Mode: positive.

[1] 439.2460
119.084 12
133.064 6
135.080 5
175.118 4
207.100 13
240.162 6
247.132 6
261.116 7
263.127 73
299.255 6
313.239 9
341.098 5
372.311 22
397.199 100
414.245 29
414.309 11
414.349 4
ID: Tentative composition C25H36NaO5+. May be an in-source fragment. (p = 0.52). RT 1.1 min.
Peak assignments: 397.199 = C22H30NaO5+ (C3H6 lost); 313.239 = C18H33O4+; 207.100 = C10H16NaO3+; 135.080 = C9H11O+

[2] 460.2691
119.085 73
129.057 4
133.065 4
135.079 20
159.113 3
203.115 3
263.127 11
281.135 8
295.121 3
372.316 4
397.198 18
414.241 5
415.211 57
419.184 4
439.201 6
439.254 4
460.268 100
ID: Tentative composition C26H38NO6+. (p = 0.59). RT 1.1 min.
Peak assignments: 460.268 = C26H38NO6+ (precursor); 415.211 = C24H31O6+ (C2H7N lost); 263.127 = C15H19O4+; 135.079 = C9H11O+; 133.065 = C9H9O+; 119.085 = C9H11+

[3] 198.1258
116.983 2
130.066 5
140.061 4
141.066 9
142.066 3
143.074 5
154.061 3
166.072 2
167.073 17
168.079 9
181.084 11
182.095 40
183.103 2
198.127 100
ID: Unassigned. RT 1.1 min.

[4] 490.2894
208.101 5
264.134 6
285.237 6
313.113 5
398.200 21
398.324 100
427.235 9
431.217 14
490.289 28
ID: Tentatively the lipid LPC 14:0 (C22H46NO7P, [M+Na]+). (p = 0.55). RT 1.1 min.
Peak assignments: 490.289 = C22H46NNaO7P+ (precursor); 431.217 = C19H37NaO7P+ (C3H9N lost); 398.324 = C21H45NNaO4+ (CHO3P lost); 264.134 = C9H24NNaO4P+

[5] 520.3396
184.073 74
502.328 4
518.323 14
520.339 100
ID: Likely formula C26H50NO7P ([M+H]+, ion C26H51NO7P+). Likely class: Glycerophospholipids. (p = 0.93). RT 1.1 min.
Peak assignments: 520.339 = C26H51NO7P+ (precursor); 502.328 = C26H49NO6P+ (H2O lost); 184.073 = C5H15NO4P+

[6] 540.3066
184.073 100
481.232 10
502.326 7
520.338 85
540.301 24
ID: Tentative composition C26H48NNaO7P+. Likely class: Glycerophospholipids. (p = 0.81). RT 1.2 min.
Peak assignments: 540.301 = C26H48NNaO7P+ (precursor); 481.232 = C23H39NaO7P+ (C3H9N lost)

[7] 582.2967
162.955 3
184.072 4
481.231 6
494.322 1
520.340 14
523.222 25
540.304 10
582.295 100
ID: Probably LPC 20:4, C28H50NO7P, as [M+K]+. Another ion of the same compound would help confirm this. (p = 0.90). RT 1.2 min.
Peak assignments: 582.295 = C28H50KNO7P+ (precursor); 523.222 = C25H41KO7P+ (C3H9N lost); 184.072 = C9H12O4+•; 162.955 = C2H5KO4P+

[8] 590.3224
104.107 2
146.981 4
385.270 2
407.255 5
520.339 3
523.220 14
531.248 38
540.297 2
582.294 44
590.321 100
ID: Composition C30H50NNaO7P+; not identified further. RT 1.2 min.

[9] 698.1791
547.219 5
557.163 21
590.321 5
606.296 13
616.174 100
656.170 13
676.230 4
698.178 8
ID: Mass differences fit C2H2O to 656.170, C2H8NO4P to 557.163. RT 1.2 min.

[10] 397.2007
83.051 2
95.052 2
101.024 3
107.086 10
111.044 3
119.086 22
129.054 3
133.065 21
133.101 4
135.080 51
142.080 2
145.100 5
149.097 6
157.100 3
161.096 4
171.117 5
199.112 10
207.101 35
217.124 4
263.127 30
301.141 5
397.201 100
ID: Tentative composition C24H29O5+. (p = 0.58). RT 1.2 min.
Peak assignments: 397.201 = C24H29O5+ (precursor); 263.127 = C15H19O4+; 217.124 = C14H17O2+; 207.101 = C12H15O3+; 199.112 = C14H15O+; 171.117 = C13H15+; 161.096 = C11H13O+; 149.097 = C10H13O+; 145.100 = C11H13+; 135.080 = C9H11O+; 133.101 = C10H13+; 133.065 = C9H9O+; 129.054 = C6H9O3+; 119.086 = C9H11+; 111.044 = C6H7O2+; 107.086 = C8H11+; 101.024 = C4H5O3+
Possible structures for C24H30O6 [M+H-H2O]+ (probability): Dimethyldibenzylidene sorbitol, Cc1ccc(C2OC3COC(c4ccc(C)c(C)c4)OC3C(C(O)CO)O2)cc1C 0.10; Cc1cc(C)cc(C2OC3COC(c4cc(C)cc(C)c4)OC3C(C(O)CO)O2)c1 0.03; none of these 0.87

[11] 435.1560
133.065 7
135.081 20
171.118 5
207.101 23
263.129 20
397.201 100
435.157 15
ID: Tentative composition C22H28O7P+. May be an in-source fragment. Much of the strong signal is not assigned to this ion. RT 1.2 min.

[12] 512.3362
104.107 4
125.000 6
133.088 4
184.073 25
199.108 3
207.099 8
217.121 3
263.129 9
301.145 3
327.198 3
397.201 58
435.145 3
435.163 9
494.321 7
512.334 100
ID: Tentatively the lipid LPC 16:0;O (C24H50NO8P, [M+H]+). (p = 0.62). RT 1.2 min.
Peak assignments: 512.334 = C24H51NO8P+ (precursor); 397.201 = C17H34O8P+; 263.129 = C15H19O4+; 217.121 = C14H17O2+; 199.108 = C7H20O4P+; 184.073 = C5H15NO4P+; 125.000 = C2H6O4P+; 104.107 = C5H14NO+

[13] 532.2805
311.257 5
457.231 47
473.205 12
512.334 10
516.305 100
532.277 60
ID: Tentative composition C24H48KNO7P+. Much of the strong signal is not assigned to this ion. RT 1.2 min.

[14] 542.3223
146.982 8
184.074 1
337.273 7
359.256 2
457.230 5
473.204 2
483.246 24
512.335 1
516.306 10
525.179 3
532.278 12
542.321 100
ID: Likely formula C26H50NO7P ([M+Na]+, ion C26H50NNaO7P+). Likely class: Glycerophospholipids. (p = 0.94). RT 1.2 min.
Peak assignments: 542.321 = C26H50NNaO7P+ (precursor); 483.246 = C23H41NaO7P+ (C3H9N lost); 457.230 = C21H39NaO7P+ (C5H11N lost); 146.982 = C2H5NaO4P+

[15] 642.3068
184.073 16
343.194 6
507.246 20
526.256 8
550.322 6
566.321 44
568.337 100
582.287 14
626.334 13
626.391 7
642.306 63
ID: Tentative composition C38H44NO8+. Another ion of the same compound would help confirm this. Much of the strong signal is not assigned to this ion. RT 1.2 min.

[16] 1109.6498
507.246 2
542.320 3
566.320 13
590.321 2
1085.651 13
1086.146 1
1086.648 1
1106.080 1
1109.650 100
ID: Composition C56H100N2NaO14P2+; not identified further. Another ion of the same compound would help confirm this. RT 1.2 min.

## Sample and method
Organism or sample type: Mus musculus
Study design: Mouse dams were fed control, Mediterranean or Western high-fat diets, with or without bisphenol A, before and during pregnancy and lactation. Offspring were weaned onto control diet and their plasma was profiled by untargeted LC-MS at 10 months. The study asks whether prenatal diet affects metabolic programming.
Material: plasma
Treatment: maternal Western high-fat diet, no BPA
Time: 10 months
Study: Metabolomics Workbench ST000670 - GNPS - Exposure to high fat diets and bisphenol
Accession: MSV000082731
